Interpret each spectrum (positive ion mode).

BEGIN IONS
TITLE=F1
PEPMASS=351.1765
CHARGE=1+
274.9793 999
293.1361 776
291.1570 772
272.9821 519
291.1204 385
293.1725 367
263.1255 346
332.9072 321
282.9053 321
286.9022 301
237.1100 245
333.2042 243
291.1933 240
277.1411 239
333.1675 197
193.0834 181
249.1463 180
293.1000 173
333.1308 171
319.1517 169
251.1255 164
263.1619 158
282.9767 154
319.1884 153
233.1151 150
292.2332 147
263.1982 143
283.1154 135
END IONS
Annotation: Best ion formula, uncertain: C17H28NaO6+. This spectrum alone may not be enough to confirm it.
Annotated peaks: 193.0834 C9H14NaO3+ (C8H14O3 lost); 283.1154 C12H20NaO6+ (C5H8 lost); 291.1204 C14H20NaO5+ (C3H8O lost); 291.1570 C15H24NaO4+ (C2H4O2 lost); 293.1000 C13H18NaO6+ (C4H10 lost); 319.1517 C16H24NaO5+ (CH4O lost); 333.1675 C17H26NaO5+ (H2O lost)

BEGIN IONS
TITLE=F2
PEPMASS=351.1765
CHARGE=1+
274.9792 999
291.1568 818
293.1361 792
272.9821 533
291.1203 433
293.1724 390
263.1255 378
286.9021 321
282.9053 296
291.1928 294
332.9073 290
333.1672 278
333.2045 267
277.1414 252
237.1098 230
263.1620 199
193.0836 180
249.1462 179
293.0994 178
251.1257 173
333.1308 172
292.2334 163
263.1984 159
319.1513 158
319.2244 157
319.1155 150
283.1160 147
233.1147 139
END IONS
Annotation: Best ion formula, uncertain: C17H28NaO6+. This spectrum alone may not be enough to confirm it.
Annotated peaks: 193.0836 C9H14NaO3+ (C8H14O3 lost); 283.1160 C12H20NaO6+ (C5H8 lost); 291.1203 C14H20NaO5+ (C3H8O lost); 291.1568 C15H24NaO4+ (C2H4O2 lost); 293.0994 C13H18NaO6+ (C4H10 lost); 319.1513 C16H24NaO5+ (CH4O lost); 333.1672 C17H26NaO5+ (H2O lost)

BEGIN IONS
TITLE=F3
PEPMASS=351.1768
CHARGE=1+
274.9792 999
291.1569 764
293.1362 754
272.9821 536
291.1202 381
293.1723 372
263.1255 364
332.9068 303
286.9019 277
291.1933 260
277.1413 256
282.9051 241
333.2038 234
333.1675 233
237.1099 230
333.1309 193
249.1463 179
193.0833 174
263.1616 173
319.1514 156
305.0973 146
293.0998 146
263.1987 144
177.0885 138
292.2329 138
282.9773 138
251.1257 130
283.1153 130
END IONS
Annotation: Best ion formula, uncertain: C17H28NaO6+. This spectrum alone may not be enough to confirm it.
Annotated peaks: 177.0885 C9H14NaO2+ (C8H14O4 lost); 193.0833 C9H14NaO3+ (C8H14O3 lost); 283.1153 C12H20NaO6+ (C5H8 lost); 291.1202 C14H20NaO5+ (C3H8O lost); 291.1569 C15H24NaO4+ (C2H4O2 lost); 293.0998 C13H18NaO6+ (C4H10 lost); 319.1514 C16H24NaO5+ (CH4O lost); 333.1675 C17H26NaO5+ (H2O lost)

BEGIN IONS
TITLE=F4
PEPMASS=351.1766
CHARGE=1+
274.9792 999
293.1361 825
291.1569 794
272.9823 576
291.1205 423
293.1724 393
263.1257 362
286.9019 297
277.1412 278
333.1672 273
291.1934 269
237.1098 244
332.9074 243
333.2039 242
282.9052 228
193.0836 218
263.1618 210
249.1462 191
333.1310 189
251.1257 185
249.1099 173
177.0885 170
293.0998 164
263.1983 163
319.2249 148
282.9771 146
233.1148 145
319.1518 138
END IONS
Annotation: Best ion formula, uncertain: C17H28NaO6+. This spectrum alone may not be enough to confirm it.
Annotated peaks: 177.0885 C9H14NaO2+ (C8H14O4 lost); 193.0836 C9H14NaO3+ (C8H14O3 lost); 291.1205 C14H20NaO5+ (C3H8O lost); 291.1569 C15H24NaO4+ (C2H4O2 lost); 293.0998 C13H18NaO6+ (C4H10 lost); 319.1518 C16H24NaO5+ (CH4O lost); 333.1672 C17H26NaO5+ (H2O lost)

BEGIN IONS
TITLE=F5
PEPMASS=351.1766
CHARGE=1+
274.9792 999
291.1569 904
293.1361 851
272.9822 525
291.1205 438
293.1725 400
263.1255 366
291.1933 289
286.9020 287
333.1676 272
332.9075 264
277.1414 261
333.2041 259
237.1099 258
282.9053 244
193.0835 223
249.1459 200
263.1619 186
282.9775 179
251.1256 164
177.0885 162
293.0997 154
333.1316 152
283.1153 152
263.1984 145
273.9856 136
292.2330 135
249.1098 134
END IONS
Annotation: Best ion formula, uncertain: C17H28NaO6+. This spectrum alone may not be enough to confirm it.
Annotated peaks: 177.0885 C9H14NaO2+ (C8H14O4 lost); 193.0835 C9H14NaO3+ (C8H14O3 lost); 283.1153 C12H20NaO6+ (C5H8 lost); 291.1205 C14H20NaO5+ (C3H8O lost); 291.1569 C15H24NaO4+ (C2H4O2 lost); 293.0997 C13H18NaO6+ (C4H10 lost); 333.1676 C17H26NaO5+ (H2O lost)

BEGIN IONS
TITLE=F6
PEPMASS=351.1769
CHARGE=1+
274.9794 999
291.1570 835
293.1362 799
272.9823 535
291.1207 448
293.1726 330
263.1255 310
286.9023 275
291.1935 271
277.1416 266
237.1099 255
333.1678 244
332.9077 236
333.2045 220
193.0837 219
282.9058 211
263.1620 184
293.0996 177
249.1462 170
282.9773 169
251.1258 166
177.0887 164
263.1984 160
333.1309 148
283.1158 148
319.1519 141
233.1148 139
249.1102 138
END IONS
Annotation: Best ion formula, uncertain: C17H28NaO6+. This spectrum alone may not be enough to confirm it.
Annotated peaks: 177.0887 C9H14NaO2+ (C8H14O4 lost); 193.0837 C9H14NaO3+ (C8H14O3 lost); 283.1158 C12H20NaO6+ (C5H8 lost); 291.1207 C14H20NaO5+ (C3H8O lost); 291.1570 C15H24NaO4+ (C2H4O2 lost); 293.0996 C13H18NaO6+ (C4H10 lost); 319.1519 C16H24NaO5+ (CH4O lost); 333.1678 C17H26NaO5+ (H2O lost)

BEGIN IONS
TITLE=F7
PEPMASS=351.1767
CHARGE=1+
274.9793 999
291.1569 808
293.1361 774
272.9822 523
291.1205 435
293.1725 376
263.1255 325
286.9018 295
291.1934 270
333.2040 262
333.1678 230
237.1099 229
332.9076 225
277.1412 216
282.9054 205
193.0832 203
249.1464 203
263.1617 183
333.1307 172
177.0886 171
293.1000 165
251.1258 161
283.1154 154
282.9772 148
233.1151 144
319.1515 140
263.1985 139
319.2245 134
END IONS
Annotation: Best ion formula, uncertain: C17H28NaO6+. This spectrum alone may not be enough to confirm it.
Annotated peaks: 177.0886 C9H14NaO2+ (C8H14O4 lost); 193.0832 C9H14NaO3+ (C8H14O3 lost); 283.1154 C12H20NaO6+ (C5H8 lost); 291.1205 C14H20NaO5+ (C3H8O lost); 291.1569 C15H24NaO4+ (C2H4O2 lost); 293.1000 C13H18NaO6+ (C4H10 lost); 319.1515 C16H24NaO5+ (CH4O lost); 333.1678 C17H26NaO5+ (H2O lost)

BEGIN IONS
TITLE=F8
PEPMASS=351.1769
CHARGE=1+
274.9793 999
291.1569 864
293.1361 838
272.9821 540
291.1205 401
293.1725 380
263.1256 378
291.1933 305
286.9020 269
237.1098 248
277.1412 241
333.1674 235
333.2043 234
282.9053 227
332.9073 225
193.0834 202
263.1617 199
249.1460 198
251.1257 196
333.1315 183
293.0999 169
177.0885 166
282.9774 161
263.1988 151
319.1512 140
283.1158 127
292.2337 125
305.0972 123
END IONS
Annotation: Best ion formula, uncertain: C17H28NaO6+. This spectrum alone may not be enough to confirm it.
Annotated peaks: 177.0885 C9H14NaO2+ (C8H14O4 lost); 193.0834 C9H14NaO3+ (C8H14O3 lost); 283.1158 C12H20NaO6+ (C5H8 lost); 291.1205 C14H20NaO5+ (C3H8O lost); 291.1569 C15H24NaO4+ (C2H4O2 lost); 293.0999 C13H18NaO6+ (C4H10 lost); 319.1512 C16H24NaO5+ (CH4O lost); 333.1674 C17H26NaO5+ (H2O lost)

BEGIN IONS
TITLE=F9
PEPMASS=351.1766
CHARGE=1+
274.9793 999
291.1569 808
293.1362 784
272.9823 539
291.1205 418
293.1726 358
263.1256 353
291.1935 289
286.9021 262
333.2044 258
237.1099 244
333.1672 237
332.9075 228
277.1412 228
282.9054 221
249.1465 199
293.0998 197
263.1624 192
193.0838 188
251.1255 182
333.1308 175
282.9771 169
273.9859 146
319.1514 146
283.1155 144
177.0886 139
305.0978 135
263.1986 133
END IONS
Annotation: Best ion formula, uncertain: C17H28NaO6+. This spectrum alone may not be enough to confirm it.
Annotated peaks: 177.0886 C9H14NaO2+ (C8H14O4 lost); 193.0838 C9H14NaO3+ (C8H14O3 lost); 283.1155 C12H20NaO6+ (C5H8 lost); 291.1205 C14H20NaO5+ (C3H8O lost); 291.1569 C15H24NaO4+ (C2H4O2 lost); 293.0998 C13H18NaO6+ (C4H10 lost); 319.1514 C16H24NaO5+ (CH4O lost); 333.1672 C17H26NaO5+ (H2O lost)

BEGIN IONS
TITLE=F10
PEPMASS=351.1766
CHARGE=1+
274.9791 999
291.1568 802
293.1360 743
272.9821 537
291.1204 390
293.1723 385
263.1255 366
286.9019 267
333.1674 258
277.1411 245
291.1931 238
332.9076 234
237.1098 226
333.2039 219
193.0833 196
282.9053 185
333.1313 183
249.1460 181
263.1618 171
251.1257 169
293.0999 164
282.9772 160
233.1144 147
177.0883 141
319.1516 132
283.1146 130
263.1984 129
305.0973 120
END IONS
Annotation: Best ion formula, uncertain: C17H28NaO6+. This spectrum alone may not be enough to confirm it.
Annotated peaks: 177.0883 C9H14NaO2+ (C8H14O4 lost); 193.0833 C9H14NaO3+ (C8H14O3 lost); 233.1144 C12H18NaO3+ (C5H10O3 lost); 283.1146 C12H20NaO6+ (C5H8 lost); 291.1204 C14H20NaO5+ (C3H8O lost); 291.1568 C15H24NaO4+ (C2H4O2 lost); 293.0999 C13H18NaO6+ (C4H10 lost); 319.1516 C16H24NaO5+ (CH4O lost); 333.1674 C17H26NaO5+ (H2O lost)

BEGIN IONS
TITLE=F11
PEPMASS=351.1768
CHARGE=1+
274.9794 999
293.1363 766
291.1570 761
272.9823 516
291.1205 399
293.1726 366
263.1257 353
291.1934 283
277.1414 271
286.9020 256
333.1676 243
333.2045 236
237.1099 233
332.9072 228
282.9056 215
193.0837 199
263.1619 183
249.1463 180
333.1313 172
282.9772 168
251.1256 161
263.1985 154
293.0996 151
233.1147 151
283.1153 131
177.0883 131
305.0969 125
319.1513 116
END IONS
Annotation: Best ion formula, uncertain: C17H28NaO6+. This spectrum alone may not be enough to confirm it.
Annotated peaks: 177.0883 C9H14NaO2+ (C8H14O4 lost); 193.0837 C9H14NaO3+ (C8H14O3 lost); 283.1153 C12H20NaO6+ (C5H8 lost); 291.1205 C14H20NaO5+ (C3H8O lost); 291.1570 C15H24NaO4+ (C2H4O2 lost); 293.0996 C13H18NaO6+ (C4H10 lost); 319.1513 C16H24NaO5+ (CH4O lost); 333.1676 C17H26NaO5+ (H2O lost)

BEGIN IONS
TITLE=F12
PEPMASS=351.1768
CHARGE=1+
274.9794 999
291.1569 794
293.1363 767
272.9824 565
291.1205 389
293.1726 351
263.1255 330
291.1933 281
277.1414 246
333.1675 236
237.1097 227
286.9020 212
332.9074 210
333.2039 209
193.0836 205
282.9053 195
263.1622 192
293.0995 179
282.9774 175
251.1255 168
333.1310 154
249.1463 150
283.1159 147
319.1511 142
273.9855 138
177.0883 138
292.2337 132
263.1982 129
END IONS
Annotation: Best ion formula, uncertain: C17H28NaO6+. This spectrum alone may not be enough to confirm it.
Annotated peaks: 177.0883 C9H14NaO2+ (C8H14O4 lost); 193.0836 C9H14NaO3+ (C8H14O3 lost); 283.1159 C12H20NaO6+ (C5H8 lost); 291.1205 C14H20NaO5+ (C3H8O lost); 291.1569 C15H24NaO4+ (C2H4O2 lost); 293.0995 C13H18NaO6+ (C4H10 lost); 319.1511 C16H24NaO5+ (CH4O lost); 333.1675 C17H26NaO5+ (H2O lost)

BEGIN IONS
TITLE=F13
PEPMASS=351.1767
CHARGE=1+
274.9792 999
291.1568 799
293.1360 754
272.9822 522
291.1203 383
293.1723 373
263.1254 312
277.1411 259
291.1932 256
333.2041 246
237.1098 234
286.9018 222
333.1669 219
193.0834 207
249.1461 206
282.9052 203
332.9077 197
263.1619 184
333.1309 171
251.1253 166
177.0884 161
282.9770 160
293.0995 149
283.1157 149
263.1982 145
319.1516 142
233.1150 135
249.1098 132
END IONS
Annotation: Best ion formula, uncertain: C17H28NaO6+. This spectrum alone may not be enough to confirm it.
Annotated peaks: 177.0884 C9H14NaO2+ (C8H14O4 lost); 193.0834 C9H14NaO3+ (C8H14O3 lost); 283.1157 C12H20NaO6+ (C5H8 lost); 291.1203 C14H20NaO5+ (C3H8O lost); 291.1568 C15H24NaO4+ (C2H4O2 lost); 293.0995 C13H18NaO6+ (C4H10 lost); 319.1516 C16H24NaO5+ (CH4O lost); 333.1669 C17H26NaO5+ (H2O lost)

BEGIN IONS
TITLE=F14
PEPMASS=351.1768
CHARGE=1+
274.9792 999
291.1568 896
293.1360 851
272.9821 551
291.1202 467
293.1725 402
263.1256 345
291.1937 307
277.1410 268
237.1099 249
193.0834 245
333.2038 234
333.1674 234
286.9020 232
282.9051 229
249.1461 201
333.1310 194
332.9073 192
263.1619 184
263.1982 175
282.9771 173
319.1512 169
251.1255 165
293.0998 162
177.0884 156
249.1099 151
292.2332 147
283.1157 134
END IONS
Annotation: Best ion formula, uncertain: C17H28NaO6+. This spectrum alone may not be enough to confirm it.
Annotated peaks: 177.0884 C9H14NaO2+ (C8H14O4 lost); 193.0834 C9H14NaO3+ (C8H14O3 lost); 283.1157 C12H20NaO6+ (C5H8 lost); 291.1202 C14H20NaO5+ (C3H8O lost); 291.1568 C15H24NaO4+ (C2H4O2 lost); 293.0998 C13H18NaO6+ (C4H10 lost); 319.1512 C16H24NaO5+ (CH4O lost); 333.1674 C17H26NaO5+ (H2O lost)

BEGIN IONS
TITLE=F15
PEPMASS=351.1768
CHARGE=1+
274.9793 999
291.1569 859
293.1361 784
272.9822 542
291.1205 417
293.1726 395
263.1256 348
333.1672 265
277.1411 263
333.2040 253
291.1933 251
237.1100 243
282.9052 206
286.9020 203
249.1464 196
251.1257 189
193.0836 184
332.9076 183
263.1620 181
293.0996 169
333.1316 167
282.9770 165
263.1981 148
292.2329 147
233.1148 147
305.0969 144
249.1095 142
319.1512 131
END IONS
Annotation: Best ion formula, uncertain: C17H28NaO6+. This spectrum alone may not be enough to confirm it.
Annotated peaks: 193.0836 C9H14NaO3+ (C8H14O3 lost); 291.1205 C14H20NaO5+ (C3H8O lost); 291.1569 C15H24NaO4+ (C2H4O2 lost); 293.0996 C13H18NaO6+ (C4H10 lost); 319.1512 C16H24NaO5+ (CH4O lost); 333.1672 C17H26NaO5+ (H2O lost)

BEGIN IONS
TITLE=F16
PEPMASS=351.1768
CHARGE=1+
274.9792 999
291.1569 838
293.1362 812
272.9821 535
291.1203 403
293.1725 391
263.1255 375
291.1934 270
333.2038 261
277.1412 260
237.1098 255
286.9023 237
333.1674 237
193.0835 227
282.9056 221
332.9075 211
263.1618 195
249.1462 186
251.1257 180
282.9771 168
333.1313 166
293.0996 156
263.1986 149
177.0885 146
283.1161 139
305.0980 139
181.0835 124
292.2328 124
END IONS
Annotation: Best ion formula, uncertain: C17H28NaO6+. This spectrum alone may not be enough to confirm it.
Annotated peaks: 177.0885 C9H14NaO2+ (C8H14O4 lost); 181.0835 C8H14NaO3+ (C9H14O3 lost); 193.0835 C9H14NaO3+ (C8H14O3 lost); 283.1161 C12H20NaO6+ (C5H8 lost); 291.1203 C14H20NaO5+ (C3H8O lost); 291.1569 C15H24NaO4+ (C2H4O2 lost); 293.0996 C13H18NaO6+ (C4H10 lost); 333.1674 C17H26NaO5+ (H2O lost)

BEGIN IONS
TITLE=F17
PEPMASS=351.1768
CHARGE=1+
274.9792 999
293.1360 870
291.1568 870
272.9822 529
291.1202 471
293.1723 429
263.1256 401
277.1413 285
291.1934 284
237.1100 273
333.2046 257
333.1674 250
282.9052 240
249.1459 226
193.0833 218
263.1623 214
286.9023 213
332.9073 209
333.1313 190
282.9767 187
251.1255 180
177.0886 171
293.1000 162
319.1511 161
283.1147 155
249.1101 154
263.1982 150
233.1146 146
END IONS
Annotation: Best ion formula, uncertain: C17H28NaO6+. This spectrum alone may not be enough to confirm it.
Annotated peaks: 177.0886 C9H14NaO2+ (C8H14O4 lost); 193.0833 C9H14NaO3+ (C8H14O3 lost); 233.1146 C12H18NaO3+ (C5H10O3 lost); 283.1147 C12H20NaO6+ (C5H8 lost); 291.1202 C14H20NaO5+ (C3H8O lost); 291.1568 C15H24NaO4+ (C2H4O2 lost); 293.1000 C13H18NaO6+ (C4H10 lost); 319.1511 C16H24NaO5+ (CH4O lost); 333.1674 C17H26NaO5+ (H2O lost)

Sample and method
MS platform: LTQ Orbitrap
Study design: Reference polyphenol standards (flavonoids) were analysed by direct infusion nanoESI with multi-stage MSn fragmentation to build spectral trees. The aim is compound differentiation and annotation, not a biological comparison.
Sample: run type: standard; extract: 75% methanol with 0.1% formic acid; material: polyphenol standard compound
Study: MSn study of polyphenol standards
